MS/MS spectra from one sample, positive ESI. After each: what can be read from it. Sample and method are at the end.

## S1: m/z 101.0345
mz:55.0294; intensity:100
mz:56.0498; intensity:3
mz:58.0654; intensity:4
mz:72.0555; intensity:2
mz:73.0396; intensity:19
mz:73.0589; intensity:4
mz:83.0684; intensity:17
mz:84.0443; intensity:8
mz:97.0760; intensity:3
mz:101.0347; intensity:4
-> Likely formula C3H4N2O2 ([M+H]+, ion C3H5N2O2+). Estimated probability 0.88. Retention 1.6 min.
Peaks: m/z 55.0294 C2H3N2+ | m/z 73.0396 C2H5N2O+ | m/z 101.0347 C3H5N2O2+ precursor

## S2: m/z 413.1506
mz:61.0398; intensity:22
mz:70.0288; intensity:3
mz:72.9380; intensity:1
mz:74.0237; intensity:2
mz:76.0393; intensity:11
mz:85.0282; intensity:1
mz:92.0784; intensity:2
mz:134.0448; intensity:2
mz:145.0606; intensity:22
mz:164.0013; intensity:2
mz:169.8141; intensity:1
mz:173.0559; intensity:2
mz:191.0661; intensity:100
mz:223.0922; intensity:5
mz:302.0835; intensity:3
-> Fragments with one fitting formula: 145.0606 C5H9N2O3+, 76.0393 C2H6NO2+. Retention 1.7 min.

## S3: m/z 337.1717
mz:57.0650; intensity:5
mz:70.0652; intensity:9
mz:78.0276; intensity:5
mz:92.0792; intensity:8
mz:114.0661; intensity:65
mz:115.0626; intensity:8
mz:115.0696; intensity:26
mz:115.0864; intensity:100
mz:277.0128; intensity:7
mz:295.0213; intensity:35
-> Likely formula C12H24N4O7 ([M+H]+, ion C12H25N4O7+). This scan alone may not settle the call. Estimated probability 0.87. Retention 1.7 min.
Peaks: m/z 70.0652 C4H8N+ | m/z 114.0661 C4H8N3O+ | m/z 115.0864 C5H11N2O+
Candidates for C12H24N4O7 [M+H]+, with the chance of each: N2-Fructopyranosylarginine, N=C(N)NCCCC(NCC1(O)OCC(O)C(O)C1O)C(=O)O (18%) | NC(N)=NCCCC(NCC(=O)C(O)C(O)C(O)CO)C(=O)O (8%) | NC(N)=NCCCC(NC1C(O)OC(CO)C(O)C1O)C(=O)O (4%) | none of these (70%)

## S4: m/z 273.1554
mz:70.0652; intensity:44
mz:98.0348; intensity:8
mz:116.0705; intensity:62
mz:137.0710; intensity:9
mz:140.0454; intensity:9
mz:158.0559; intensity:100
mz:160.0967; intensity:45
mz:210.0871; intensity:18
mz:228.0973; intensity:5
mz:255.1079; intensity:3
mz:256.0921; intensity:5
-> Likely formula C11H20N4O4 ([M+H]+, ion C11H21N4O4+). Estimated probability 0.71. Retention 1.7 min.
Peaks: m/z 70.0652 C4H8N+ | m/z 98.0348 C3H4N3O+ | m/z 116.0705 C5H10NO2+ | m/z 137.0710 C7H9N2O+ | m/z 140.0454 C5H6N3O2+ | m/z 158.0559 C5H8N3O3+ | m/z 160.0967 C7H14NO3+ | m/z 210.0871 C9H12N3O3+ | m/z 228.0973 C9H14N3O4+

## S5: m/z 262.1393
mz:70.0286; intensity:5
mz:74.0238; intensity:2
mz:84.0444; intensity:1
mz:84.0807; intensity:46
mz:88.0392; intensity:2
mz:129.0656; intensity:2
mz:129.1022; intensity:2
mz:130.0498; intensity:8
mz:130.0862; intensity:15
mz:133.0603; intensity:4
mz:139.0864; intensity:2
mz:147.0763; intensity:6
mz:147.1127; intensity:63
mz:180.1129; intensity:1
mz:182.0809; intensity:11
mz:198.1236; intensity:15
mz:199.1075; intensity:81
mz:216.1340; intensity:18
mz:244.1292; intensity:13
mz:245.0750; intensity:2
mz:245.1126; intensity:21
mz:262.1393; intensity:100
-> Tentatively N6-beta-Aspartyllysine, NC(CCCCNC(=O)CC(N)C(=O)O)C(=O)O or a related isomer (C10H19N3O5, [M+H]+). Estimated probability 0.50. Retention 1.7 min.
Peaks: m/z 70.0286 C3H4NO+ | m/z 84.0807 C5H10N+ | m/z 130.0498 C5H8NO3+ | m/z 130.0862 C6H12NO2+ | m/z 133.0603 C4H9N2O3+ | m/z 147.0763 C5H11N2O3+ | m/z 147.1127 C6H15N2O2+ | m/z 182.0809 C9H12NO3+ | m/z 198.1236 C9H16N3O2+ | m/z 199.1075 C9H15N2O3+ | m/z 216.1340 C9H18N3O3+ | m/z 244.1292 C10H18N3O4+ | m/z 245.1126 C10H17N2O5+ | m/z 262.1393 C10H20N3O5+ precursor
Candidates for C10H19N3O5 [M+H]+, with the chance of each: N6-beta-Aspartyllysine, NC(CCCCNC(=O)CC(N)C(=O)O)C(=O)O (39%) | none of these (61%)

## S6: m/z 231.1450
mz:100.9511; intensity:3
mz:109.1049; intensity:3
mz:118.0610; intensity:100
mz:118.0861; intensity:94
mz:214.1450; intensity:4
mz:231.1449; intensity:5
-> Best ion formula, uncertain: C9H19N4O3+. Another ion of the same compound would help confirm this. Estimated probability 0.76. Retention 1.7 min.
Peaks: m/z 118.0610 C3H8N3O2+ | m/z 118.0861 C5H12NO2+ | m/z 231.1449 C9H19N4O3+ precursor

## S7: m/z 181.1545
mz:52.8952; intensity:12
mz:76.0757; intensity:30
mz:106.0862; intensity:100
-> Best ion formula, uncertain: C7H21N2O3+. Another ion of the same compound would help confirm this. Estimated probability 0.56. Retention 1.7 min.
Peaks: m/z 76.0757 C3H10NO+ | m/z 106.0862 C4H12NO2+

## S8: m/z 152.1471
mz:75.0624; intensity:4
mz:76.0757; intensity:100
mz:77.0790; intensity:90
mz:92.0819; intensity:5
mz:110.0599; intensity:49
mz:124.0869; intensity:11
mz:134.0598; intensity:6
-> No confident match or formula. Retention 1.7 min.

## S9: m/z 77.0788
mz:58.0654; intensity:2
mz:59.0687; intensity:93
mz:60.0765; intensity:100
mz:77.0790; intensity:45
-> Ion formula C3H10NO+; adduct and structure open. The selected precursor is its M+1 isotope peak. Retention 1.8 min.

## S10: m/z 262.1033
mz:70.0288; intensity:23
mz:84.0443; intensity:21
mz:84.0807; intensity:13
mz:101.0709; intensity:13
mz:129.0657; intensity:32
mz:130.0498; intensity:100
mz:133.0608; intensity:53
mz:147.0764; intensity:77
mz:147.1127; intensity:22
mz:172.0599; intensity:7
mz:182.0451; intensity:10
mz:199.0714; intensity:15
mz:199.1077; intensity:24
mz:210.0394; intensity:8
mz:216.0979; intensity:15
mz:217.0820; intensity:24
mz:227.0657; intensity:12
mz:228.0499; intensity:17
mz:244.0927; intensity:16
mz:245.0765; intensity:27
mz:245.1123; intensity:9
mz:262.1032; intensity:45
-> Tentatively NC(=O)CCC(NC(=O)CC(N)C(=O)O)C(=O)O or a related isomer (C9H15N3O6, [M+H]+). Estimated probability 0.50. Retention 1.8 min.
Peaks: m/z 70.0288 C3H4NO+ | m/z 84.0443 C4H6NO+ | m/z 84.0807 C5H10N+ | m/z 101.0709 C4H9N2O+ | m/z 129.0657 C5H9N2O2+ | m/z 130.0498 C5H8NO3+ | m/z 133.0608 C4H9N2O3+ | m/z 147.0764 C5H11N2O3+ | m/z 147.1127 C6H15N2O2+ | m/z 172.0599 C7H10NO4+ | m/z 182.0451 C8H8NO4+ | m/z 199.0714 C8H11N2O4+ | m/z 216.0979 C8H14N3O4+ | m/z 217.0820 C8H13N2O5+ | m/z 227.0657 C9H11N2O5+ | m/z 244.0927 C9H14N3O5+ | m/z 245.0765 C9H13N2O6+ | m/z 262.1032 C9H16N3O6+ precursor
Candidates for C9H15N3O6 [M+H]+, with the chance of each: NC(=O)CCC(NC(=O)CC(N)C(=O)O)C(=O)O (27%) | aspartylglutamine, NC(=O)CCC(NC(=O)C(N)CC(=O)O)C(=O)O (12%) | gamma-Glutamylasparagine, NC(=O)CC(NC(=O)CCC(N)C(=O)O)C(=O)O (6%) | none of these (55%)

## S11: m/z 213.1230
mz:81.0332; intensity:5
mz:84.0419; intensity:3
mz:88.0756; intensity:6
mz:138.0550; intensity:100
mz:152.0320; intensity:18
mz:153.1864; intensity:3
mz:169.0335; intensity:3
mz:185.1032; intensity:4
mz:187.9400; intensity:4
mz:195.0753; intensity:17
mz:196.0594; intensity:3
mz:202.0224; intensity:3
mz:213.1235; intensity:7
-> Likely formula C10H16N2O3 ([M+H]+, ion C10H17N2O3+). Estimated probability 0.80. Retention 1.8 min.
Peaks: m/z 81.0332 C5H5O+ | m/z 88.0756 C4H10NO+ | m/z 138.0550 C7H8NO2+ | m/z 213.1235 C10H17N2O3+ precursor

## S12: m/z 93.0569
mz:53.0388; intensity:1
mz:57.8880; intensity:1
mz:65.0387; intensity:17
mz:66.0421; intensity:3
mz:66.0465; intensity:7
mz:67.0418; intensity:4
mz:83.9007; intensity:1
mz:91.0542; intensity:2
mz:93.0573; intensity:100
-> Mass differences fit HCN to 66.0465. Fragments with one fitting formula: 65.0387 C5H5+. Retention 1.9 min.

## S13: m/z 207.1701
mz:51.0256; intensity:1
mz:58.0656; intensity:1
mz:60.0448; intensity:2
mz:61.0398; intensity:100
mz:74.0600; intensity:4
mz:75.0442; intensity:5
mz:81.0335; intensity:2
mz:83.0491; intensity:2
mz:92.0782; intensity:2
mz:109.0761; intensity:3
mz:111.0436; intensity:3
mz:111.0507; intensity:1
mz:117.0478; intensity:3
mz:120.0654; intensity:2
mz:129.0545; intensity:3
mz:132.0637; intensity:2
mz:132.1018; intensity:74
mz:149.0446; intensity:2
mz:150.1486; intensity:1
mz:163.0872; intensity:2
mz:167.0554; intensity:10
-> Best ion formula, uncertain: C9H23N2O3+. Estimated probability 0.65. Retention 1.9 min.
Peaks: m/z 74.0600 C3H8NO+ | m/z 75.0442 C3H7O2+ | m/z 132.1018 C6H14NO2+

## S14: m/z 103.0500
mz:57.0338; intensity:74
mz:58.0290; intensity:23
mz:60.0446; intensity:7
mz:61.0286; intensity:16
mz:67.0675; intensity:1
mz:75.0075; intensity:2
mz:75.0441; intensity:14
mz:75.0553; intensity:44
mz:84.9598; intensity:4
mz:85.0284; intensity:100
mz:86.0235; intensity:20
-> Ion formula C3H7N2O2+; adduct and structure open. Retention 1.9 min.

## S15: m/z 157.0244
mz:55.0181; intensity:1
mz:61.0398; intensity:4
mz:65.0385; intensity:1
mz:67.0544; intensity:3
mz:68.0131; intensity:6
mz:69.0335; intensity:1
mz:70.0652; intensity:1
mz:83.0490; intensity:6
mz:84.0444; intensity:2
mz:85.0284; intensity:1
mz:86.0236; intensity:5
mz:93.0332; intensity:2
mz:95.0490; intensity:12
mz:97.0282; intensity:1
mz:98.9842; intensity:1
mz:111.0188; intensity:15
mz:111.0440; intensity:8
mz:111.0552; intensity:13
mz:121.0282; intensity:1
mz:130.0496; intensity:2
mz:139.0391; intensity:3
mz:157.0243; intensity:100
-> Likely formula C5H4N2O4 ([M+H]+, ion C5H5N2O4+). Retention 1.9 min.

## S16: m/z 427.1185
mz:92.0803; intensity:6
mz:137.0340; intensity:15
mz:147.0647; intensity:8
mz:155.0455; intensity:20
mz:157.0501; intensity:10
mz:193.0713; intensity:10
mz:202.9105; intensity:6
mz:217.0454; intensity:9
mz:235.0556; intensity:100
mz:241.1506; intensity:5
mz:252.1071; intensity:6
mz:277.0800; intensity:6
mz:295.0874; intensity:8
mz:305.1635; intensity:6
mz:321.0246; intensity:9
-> Fragments with one fitting formula: 155.0455 C6H7N2O3+, 137.0340 C6H5N2O2+. Retention 1.9 min.

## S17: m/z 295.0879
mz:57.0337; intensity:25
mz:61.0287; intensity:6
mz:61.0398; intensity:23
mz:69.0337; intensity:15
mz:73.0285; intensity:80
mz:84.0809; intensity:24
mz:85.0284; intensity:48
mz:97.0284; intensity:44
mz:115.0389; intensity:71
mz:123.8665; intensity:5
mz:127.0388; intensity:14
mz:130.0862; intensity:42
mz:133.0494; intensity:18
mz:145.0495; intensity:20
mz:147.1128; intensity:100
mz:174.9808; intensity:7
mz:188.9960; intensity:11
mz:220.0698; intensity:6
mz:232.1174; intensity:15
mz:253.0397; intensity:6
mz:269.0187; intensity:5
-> Ranked ion formulas (unconfirmed): C8H15N4O8+, score 0.50. Fragments with one fitting formula: 85.0284 C4H5O2+, 84.0809 C5H10N+, 73.0285 C3H5O2+, 69.0337 C4H5O+, 61.0287 C2H5O2+, 57.0337 C3H5O+. Commonly read as 84.0809 (lysine or pipecolate immonium), though other structures fit. Retention 1.9 min.

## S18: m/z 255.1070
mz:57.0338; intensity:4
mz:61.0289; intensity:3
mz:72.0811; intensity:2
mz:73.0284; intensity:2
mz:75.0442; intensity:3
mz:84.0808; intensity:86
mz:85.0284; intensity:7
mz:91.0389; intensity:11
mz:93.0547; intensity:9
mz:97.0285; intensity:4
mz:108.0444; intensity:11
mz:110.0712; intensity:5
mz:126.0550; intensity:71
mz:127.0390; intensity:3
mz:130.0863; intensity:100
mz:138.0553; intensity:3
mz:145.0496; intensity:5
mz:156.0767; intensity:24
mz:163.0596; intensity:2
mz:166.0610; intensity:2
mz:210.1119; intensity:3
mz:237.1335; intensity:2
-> Fragments with one fitting formula: 156.0767 C6H10N3O2+, 130.0863 C6H12NO2+, 126.0550 C6H8NO2+, 108.0444 C6H6NO+, 93.0547 C3H9O3+, 91.0389 C3H7O3+, 84.0808 C5H10N+. Commonly read as 84.0808 (lysine or pipecolate immonium), though other structures fit. Retention 1.9 min.

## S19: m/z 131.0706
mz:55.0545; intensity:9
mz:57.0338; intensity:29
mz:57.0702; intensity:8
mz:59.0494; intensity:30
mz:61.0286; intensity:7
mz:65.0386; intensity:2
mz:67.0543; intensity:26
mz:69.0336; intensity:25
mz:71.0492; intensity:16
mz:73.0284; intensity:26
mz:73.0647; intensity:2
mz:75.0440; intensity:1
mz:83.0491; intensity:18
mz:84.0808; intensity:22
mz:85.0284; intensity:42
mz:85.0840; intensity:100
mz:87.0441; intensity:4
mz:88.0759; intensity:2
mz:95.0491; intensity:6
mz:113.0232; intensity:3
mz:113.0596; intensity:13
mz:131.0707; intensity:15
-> Mass differences fit H2O to 113.0596, C2H6O to 85.0284, C2H4O2 to 71.0492, CH2O2 + H2O to 67.0543. Fragments with one fitting formula: 113.0596 C6H9O2+, 85.0284 C4H5O2+, 83.0491 C5H7O+, 73.0284 C3H5O2+, 71.0492 C4H7O+, 69.0336 C4H5O+, 67.0543 C5H7+, 61.0286 C2H5O2+, 59.0494 C3H7O+, 57.0702 C4H9+, 57.0338 C3H5O+, 55.0545 C4H7+. Retention 2.0 min.

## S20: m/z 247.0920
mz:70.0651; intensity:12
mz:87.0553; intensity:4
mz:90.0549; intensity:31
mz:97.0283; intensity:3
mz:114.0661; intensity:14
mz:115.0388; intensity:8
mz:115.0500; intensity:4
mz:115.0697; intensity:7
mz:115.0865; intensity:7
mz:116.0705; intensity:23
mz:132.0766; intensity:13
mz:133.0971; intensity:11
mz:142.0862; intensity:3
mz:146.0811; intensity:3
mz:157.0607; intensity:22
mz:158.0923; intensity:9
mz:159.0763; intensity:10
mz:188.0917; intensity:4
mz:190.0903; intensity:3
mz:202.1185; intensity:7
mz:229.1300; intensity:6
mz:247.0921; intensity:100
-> Best ion formula, uncertain: C9H15N2O6+. Estimated probability 0.83. Retention 2.0 min.
Peaks: m/z 70.0651 C4H8N+ | m/z 87.0553 C3H7N2O+ | m/z 90.0549 C3H8NO2+ | m/z 97.0283 C5H5O2+ | m/z 115.0388 C5H7O3+ | m/z 115.0500 C4H7N2O2+ | m/z 115.0865 C5H11N2O+ | m/z 116.0705 C5H10NO2+ | m/z 133.0971 C5H13N2O2+ | m/z 142.0862 C7H12NO2+ | m/z 146.0811 C6H12NO3+ | m/z 157.0607 C6H9N2O3+ | m/z 159.0763 C6H11N2O3+ | m/z 188.0917 C8H14NO4+ | m/z 247.0921 C9H15N2O6+ precursor
Candidates, with the chance of each: NC(=O)CC(NC1OC(CO)C(O)C1O)C(=O)O as [M+H-H2O]+ (9%) | 5,6-Dihydrouridine, O=C1CCN(C2OC(CO)C(O)C2O)C(=O)N1 as [M+H]+ (8%) | none of these (83%)

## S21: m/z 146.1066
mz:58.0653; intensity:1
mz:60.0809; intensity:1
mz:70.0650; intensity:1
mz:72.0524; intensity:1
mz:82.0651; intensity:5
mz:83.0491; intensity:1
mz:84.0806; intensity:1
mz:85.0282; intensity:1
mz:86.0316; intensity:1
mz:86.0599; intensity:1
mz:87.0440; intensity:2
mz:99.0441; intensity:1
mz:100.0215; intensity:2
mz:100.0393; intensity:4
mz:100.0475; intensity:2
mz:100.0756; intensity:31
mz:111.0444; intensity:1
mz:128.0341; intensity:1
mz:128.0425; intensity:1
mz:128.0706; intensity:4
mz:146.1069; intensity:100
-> Fragments with one fitting formula: 100.0756 C5H10NO+, 87.0440 C4H7O2+. Retention 2.0 min.

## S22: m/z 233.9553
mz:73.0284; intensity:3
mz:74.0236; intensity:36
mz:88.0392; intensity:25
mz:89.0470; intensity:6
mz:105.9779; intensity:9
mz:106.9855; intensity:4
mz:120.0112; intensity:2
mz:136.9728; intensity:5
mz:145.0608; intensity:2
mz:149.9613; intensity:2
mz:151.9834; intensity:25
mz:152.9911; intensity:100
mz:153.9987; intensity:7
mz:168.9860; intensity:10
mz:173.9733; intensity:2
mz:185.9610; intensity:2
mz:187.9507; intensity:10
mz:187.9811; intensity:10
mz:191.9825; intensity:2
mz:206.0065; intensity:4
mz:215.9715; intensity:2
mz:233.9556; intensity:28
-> Likely formula C3H7NO5S3 ([M+H]+, ion C3H8NO5S3+). Likely class: Carboxylic acids and derivatives. Estimated probability 0.72. Retention 2.0 min.
Peaks: m/z 74.0236 C2H4NO2+ | m/z 88.0392 C3H6NO2+ | m/z 136.9728 C3H5O2S2+ | m/z 151.9834 C3H6NO2S2+ | m/z 153.9987 C3H8NO2S2+ | m/z 187.9507 C2H6NO3S3+ | m/z 233.9556 C3H8NO5S3+ precursor

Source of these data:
Source: Homo sapiens
Treatment: nonsmokers
Method: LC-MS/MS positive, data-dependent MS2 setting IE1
Material: urine
Study: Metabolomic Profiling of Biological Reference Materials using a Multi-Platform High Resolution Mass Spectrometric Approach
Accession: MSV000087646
